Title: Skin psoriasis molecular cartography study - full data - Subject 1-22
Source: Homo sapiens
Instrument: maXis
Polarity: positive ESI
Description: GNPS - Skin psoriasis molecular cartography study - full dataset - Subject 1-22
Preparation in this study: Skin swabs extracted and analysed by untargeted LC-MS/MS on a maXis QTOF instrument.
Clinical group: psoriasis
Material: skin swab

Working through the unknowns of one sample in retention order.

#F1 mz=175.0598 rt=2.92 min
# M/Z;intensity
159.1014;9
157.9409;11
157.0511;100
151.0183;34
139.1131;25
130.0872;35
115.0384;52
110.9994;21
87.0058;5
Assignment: C7H11O5+; most likely C7H10O5 as [M+H]+. No structure assigned.

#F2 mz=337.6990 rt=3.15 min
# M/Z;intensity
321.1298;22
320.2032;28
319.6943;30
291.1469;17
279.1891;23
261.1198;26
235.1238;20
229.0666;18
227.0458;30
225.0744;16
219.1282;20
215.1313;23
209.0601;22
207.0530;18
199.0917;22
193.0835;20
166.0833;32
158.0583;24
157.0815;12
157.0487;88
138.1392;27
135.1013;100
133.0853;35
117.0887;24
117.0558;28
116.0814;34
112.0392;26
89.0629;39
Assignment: Small ions: 135.1013 C6H15O3+, 116.0814 C4H10N3O+, 112.0392 C5H6NO2+.

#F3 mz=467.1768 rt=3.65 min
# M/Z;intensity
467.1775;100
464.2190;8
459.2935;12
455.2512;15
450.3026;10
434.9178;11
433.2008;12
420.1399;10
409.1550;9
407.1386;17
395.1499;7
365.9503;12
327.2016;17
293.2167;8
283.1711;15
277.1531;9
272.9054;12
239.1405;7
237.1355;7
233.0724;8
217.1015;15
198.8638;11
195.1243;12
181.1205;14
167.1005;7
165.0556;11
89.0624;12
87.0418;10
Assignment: Best ion formula, uncertain: C23H28N2NaO7+. Another ion of the same compound would help confirm this.
